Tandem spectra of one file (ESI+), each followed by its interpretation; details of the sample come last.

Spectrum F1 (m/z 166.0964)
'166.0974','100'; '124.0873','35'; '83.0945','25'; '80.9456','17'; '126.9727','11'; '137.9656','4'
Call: Composition C8H12N3O+; not identified further. A better scan would help confirm this. tR 9.8 min.

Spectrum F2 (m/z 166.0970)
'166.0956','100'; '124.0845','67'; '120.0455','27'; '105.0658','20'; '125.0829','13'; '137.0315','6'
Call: Composition C8H12N3O+; not identified further. A better scan would help confirm this. tR 9.9 min.

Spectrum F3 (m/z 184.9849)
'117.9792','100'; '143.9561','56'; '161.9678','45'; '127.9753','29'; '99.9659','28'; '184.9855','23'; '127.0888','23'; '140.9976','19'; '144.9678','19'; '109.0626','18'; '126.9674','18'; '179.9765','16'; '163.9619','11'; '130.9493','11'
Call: Likely inorganic or metal-containing ion. (p = 0.80). tR 9.8 min.

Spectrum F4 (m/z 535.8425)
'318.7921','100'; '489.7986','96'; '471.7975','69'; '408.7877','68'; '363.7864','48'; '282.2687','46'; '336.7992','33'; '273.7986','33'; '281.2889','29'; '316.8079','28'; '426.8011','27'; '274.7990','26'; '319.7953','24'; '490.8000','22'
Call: Mass differences fit C2H6O to 489.7986. tR 9.8 min.

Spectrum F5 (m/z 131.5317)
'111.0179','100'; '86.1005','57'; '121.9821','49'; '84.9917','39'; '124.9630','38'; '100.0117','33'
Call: Likely inorganic or metal-containing ion. A better scan would help confirm this. (p = 0.74). tR 9.8 min.

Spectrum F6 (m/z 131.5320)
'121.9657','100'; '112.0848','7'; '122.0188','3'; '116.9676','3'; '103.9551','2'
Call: Likely inorganic or metal-containing ion. A better scan would help confirm this. (p = 0.77). tR 9.9 min.

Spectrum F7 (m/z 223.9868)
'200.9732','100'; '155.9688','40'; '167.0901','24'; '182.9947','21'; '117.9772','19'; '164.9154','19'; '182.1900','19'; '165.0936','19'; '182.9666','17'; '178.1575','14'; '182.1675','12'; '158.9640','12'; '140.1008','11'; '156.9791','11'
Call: Likely inorganic or metal-containing ion. A better scan would help confirm this. (p = 0.70). tR 9.9 min.

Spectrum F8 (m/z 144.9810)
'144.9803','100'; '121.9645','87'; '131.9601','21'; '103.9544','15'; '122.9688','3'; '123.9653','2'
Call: Likely inorganic or metal-containing ion. (p = 0.80). tR 9.9 min.

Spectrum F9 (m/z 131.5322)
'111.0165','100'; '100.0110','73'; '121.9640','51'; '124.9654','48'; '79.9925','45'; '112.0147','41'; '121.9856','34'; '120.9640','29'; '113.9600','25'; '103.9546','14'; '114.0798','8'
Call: Likely inorganic or metal-containing ion. A better scan would help confirm this. (p = 0.71). tR 9.9 min.

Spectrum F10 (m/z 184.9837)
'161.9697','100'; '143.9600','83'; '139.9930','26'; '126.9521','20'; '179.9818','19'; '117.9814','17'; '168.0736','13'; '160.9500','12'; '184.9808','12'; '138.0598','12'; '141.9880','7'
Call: Likely inorganic or metal-containing ion. (p = 0.80). tR 9.9 min.

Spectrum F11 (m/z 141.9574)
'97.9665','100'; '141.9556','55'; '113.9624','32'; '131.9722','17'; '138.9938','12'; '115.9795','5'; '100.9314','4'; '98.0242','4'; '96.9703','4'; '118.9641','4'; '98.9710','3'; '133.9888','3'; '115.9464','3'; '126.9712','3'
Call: Likely inorganic or metal-containing ion. (p = 0.80). tR 10.0 min.

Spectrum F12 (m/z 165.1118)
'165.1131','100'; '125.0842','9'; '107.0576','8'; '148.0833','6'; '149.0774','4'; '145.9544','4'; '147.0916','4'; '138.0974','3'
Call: Ion formula probably C8H13N4+. A better scan would help confirm this. tR 9.9 min.

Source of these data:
Species: Homo sapiens
Instrument: maXis
Preparation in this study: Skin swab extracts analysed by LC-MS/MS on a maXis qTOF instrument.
Material: skin swab extract
Study: skin swabs
MassIVE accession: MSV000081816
